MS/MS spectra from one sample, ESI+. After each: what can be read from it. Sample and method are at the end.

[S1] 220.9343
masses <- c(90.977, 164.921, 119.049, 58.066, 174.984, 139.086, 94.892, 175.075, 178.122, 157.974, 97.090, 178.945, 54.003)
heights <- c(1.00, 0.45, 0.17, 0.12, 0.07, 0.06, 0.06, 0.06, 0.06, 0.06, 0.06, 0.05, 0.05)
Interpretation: Reads as inorganic or metal-containing ion. A better scan would help confirm this. Eluted at 2.6 min.

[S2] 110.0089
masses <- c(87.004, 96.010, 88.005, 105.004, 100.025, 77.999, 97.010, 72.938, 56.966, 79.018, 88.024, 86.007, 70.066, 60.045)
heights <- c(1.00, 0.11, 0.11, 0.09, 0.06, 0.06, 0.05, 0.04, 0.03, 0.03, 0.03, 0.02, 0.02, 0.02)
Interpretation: Likely magnesium adduct ion: MgC3H4NO2+. Eluted at 2.6 min.

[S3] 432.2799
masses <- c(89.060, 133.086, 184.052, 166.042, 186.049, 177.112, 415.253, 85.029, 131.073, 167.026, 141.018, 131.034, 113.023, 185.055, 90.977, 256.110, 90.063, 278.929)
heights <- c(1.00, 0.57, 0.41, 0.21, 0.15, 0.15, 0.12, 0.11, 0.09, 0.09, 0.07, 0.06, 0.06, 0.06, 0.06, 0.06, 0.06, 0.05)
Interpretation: [M+NH4]+ of C18H38O10, probably Nonaethylene glycol, OCCOCCOCCOCCOCCOCCOCCOCCOCCO. A better scan would help confirm this. Eluted at 2.5 min.
Ranked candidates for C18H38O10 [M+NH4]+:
Nonaethylene glycol, OCCOCCOCCOCCOCCOCCOCCOCCOCCO 0.72
other 0.28

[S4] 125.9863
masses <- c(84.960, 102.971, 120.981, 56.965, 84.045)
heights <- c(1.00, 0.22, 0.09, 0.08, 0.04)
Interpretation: Likely calcium adduct ion: CaC3H4NO2+. Eluted at 2.6 min.

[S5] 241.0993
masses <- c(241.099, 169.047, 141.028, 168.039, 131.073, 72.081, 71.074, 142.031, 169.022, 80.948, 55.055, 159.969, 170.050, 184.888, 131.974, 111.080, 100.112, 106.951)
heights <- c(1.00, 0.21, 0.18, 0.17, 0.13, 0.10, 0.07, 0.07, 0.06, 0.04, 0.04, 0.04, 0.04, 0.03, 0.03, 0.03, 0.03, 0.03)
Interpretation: Low-mass fragments fit 111.080 C7H11O+, 100.112 C6H14N+. Eluted at 2.7 min.

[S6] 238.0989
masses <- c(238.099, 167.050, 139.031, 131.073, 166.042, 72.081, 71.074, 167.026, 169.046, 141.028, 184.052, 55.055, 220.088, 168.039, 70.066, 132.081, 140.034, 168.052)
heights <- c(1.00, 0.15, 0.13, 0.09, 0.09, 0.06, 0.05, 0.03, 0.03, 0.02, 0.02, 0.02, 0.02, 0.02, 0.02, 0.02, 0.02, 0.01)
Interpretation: Tentatively Radafaxine, CC1NC(C)(C)COC1(O)c1cccc(Cl)c1 (C13H18ClNO2, [M+H-H2O]+). Likely class: Oxazinanes. Eluted at 2.7 min.
Ranked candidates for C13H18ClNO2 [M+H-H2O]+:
Radafaxine, CC1NC(C)(C)COC1(O)c1cccc(Cl)c1 0.67
hydroxybupropion, CC(NC(C)(C)CO)C(=O)c1cccc(Cl)c1 0.23
other 0.10

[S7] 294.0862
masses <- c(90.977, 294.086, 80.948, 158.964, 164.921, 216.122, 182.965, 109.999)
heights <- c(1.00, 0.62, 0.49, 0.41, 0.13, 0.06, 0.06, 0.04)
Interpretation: Composition C13H18ClNNaO3+; not identified further. Another ion of the same compound would help confirm this. Some main peaks are unassigned, so the spectrum may be mixed. Eluted at 2.5 min.

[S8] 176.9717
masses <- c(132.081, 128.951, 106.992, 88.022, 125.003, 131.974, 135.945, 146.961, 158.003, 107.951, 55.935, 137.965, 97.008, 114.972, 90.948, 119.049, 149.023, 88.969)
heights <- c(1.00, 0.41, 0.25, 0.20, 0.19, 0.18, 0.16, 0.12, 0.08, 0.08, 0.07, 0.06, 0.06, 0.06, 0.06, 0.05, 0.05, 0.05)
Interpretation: Likely iron adduct ion: FeC3H7NO4+. Eluted at 2.6 min.

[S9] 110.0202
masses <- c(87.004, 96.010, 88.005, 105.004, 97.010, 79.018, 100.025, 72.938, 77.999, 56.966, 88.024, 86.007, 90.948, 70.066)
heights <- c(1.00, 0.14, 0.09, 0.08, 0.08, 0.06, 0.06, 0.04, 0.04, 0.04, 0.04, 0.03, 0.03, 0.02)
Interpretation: Likely magnesium adduct ion: MgC2H4N3O+. Eluted at 2.5 min.

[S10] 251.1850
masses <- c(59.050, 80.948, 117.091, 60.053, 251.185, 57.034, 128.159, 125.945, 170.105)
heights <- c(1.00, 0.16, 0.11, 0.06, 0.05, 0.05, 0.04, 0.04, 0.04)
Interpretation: Tentatively Tetrapropylene glycol, CC(O)COC(C)COC(C)COC(C)CO (C12H26O5, [M+H]+). Eluted at 2.7 min.
Ranked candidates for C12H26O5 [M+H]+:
Tetrapropylene glycol, CC(O)COC(C)COC(C)COC(C)CO 0.51
CC(O)COC(C)COCC(C)OCC(C)O 0.05
1-[2-[2-(2-hydroxypropoxy)propoxy]propoxy]propan-2-ol, CC(O)COCC(C)OCC(C)OCC(C)O 0.05
CC(O)COCC(C)OC(C)COCC(C)O 0.05
other 0.34

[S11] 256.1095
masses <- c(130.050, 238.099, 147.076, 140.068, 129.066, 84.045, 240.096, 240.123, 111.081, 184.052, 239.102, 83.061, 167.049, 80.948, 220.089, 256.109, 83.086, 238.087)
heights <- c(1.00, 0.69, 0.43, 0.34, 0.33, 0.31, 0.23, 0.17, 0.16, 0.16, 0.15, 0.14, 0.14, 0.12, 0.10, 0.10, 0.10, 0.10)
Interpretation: Composition C13H19ClNO2+; not identified further. A better scan would help confirm this. Some main peaks are unassigned, so the spectrum may be mixed. Eluted at 2.6 min.

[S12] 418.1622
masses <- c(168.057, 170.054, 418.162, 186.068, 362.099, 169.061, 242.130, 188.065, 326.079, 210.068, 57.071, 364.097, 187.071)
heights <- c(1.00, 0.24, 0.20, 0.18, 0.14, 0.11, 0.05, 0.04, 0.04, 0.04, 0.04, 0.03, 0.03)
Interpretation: Fragments: 362.099 C15H21ClNO7+, 242.130 C13H21ClNO+, 186.068 C9H13ClNO+, 168.057 C9H11ClN+. Likely CC(NC(C)(C)C)C(OC1OC(C(=O)O)C(O)C(O)C1O)c1cccc(Cl)c1 or a close isomer (C19H28ClNO7, [M+H]+). Eluted at 2.7 min.
Ranked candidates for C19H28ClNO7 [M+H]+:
CC(NC(C)(C)C)C(OC1OC(C(=O)O)C(O)C(O)C1O)c1cccc(Cl)c1 0.74
CC(C(O)c1cccc(Cl)c1)N(C1OC(C(=O)O)C(O)C(O)C1O)C(C)(C)C 0.05
other 0.21

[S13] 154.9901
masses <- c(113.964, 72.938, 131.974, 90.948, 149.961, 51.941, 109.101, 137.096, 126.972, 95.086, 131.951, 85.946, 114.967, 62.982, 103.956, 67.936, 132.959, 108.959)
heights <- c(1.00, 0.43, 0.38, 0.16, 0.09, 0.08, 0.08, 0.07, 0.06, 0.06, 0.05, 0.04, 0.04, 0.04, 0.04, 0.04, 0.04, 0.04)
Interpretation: Reads as inorganic or metal-containing ion. Eluted at 2.4 min.

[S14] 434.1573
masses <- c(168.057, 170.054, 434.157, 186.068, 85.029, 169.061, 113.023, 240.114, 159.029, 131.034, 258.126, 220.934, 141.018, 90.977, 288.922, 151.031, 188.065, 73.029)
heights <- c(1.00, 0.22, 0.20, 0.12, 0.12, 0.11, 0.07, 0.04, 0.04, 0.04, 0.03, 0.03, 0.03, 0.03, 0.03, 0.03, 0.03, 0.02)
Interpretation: Fragments: 186.068 C9H13ClNO+, 168.057 C9H11ClN+. Best ion formula, uncertain: C19H29ClNO8+. Eluted at 2.7 min.

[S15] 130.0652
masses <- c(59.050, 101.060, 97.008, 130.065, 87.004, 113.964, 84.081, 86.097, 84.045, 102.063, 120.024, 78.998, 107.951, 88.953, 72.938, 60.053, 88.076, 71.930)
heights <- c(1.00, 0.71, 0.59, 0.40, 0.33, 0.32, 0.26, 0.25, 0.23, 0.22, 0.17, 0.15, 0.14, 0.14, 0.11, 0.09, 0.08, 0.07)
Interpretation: Best ion formula, uncertain: C9H8N+. The call may need more than this one scan. Some main peaks are unassigned, so the spectrum may be mixed. Eluted at 2.7 min.

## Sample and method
Organism: Homo sapiens
Instrument: Q Exactive
Sample: material: blood plasma
Title: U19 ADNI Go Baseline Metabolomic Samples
Keywords: plasma
